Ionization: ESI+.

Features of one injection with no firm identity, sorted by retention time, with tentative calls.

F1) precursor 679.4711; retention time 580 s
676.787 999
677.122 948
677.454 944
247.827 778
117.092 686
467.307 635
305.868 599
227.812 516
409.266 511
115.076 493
Low-mass fragments fit 115.076 C6H11O2+.

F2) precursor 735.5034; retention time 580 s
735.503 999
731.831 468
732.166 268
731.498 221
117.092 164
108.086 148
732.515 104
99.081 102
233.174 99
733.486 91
Tentative composition C42H71O10+. This scan alone may not settle the call.

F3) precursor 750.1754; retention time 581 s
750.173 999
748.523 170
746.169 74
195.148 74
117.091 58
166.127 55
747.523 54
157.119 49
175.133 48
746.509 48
Low-mass fragments fit 117.091 C6H13O2+.

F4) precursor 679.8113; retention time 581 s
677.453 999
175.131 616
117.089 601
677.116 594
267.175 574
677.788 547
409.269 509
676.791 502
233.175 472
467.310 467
Not annotated.

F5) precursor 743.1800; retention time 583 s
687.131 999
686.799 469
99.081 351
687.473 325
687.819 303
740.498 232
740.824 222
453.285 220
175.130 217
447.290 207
Low-mass fragments fit 99.081 C6H11O+.

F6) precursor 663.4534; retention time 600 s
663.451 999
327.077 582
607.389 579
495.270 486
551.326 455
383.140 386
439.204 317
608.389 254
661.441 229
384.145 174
Likely Tris(2,4-di-tert-butylphenyl)phosphate, CC(C)(C)c1ccc(OP(=O)(Oc2ccc(C(C)(C)C)cc2C(C)(C)C)Oc2ccc(C(C)(C)C)cc2C(C)(C)C)c(C(C)(C)C)c1 or a close isomer (C42H63O4P, [M+H]+).

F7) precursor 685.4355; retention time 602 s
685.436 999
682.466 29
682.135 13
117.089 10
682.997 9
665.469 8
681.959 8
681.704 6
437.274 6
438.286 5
Ion formula C42H63NaO4P+; adduct and structure open. This ion alone may not settle the call.

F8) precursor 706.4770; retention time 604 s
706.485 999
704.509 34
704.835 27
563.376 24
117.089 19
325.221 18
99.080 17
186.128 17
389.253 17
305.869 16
Low-mass fragments fit 99.080 C6H11O+.

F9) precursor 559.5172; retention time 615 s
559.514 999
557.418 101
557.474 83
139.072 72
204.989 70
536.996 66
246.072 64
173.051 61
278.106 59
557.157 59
Ion formula C34H68N2NaO2+; adduct and structure open. This ion alone may not settle the call.

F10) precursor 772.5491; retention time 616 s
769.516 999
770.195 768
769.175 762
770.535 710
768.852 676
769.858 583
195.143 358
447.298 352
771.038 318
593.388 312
Tentative composition C42H79NO9P+. Much of the strong signal is not assigned to this ion.

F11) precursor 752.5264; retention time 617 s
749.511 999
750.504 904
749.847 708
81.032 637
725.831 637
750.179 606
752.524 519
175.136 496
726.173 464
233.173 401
Tentative composition C42H75NO8P+. This scan alone may not settle the call. Much of the strong signal is not assigned to this ion.

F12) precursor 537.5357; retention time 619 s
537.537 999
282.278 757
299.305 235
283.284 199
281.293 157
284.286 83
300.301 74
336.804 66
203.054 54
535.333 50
Likely formula C34H68N2O2 ([M+H]+, ion C34H69N2O2+). Estimated probability 0.81.
Chance of each structure for C34H68N2O2 [M+H]+: N-[2-(hexadecanoylamino)ethyl]hexadecanamide, CCCCCCCCCCCCCCCC(=O)NCCNC(=O)CCCCCCCCCCCCCCC (33%); 2-hexyl-N-[2-(2-hexyldecanoylamino)ethyl]decanamide, CCCCCCCCC(CCCCCC)C(=O)NCCNC(=O)C(CCCCCC)CCCCCCCC (5%); other (62%)
Annotated peaks: 537.537 C34H69N2O2+ precursor; 299.305 C18H39N2O+; 282.278 C18H36NO+; 281.293 C18H37N2+
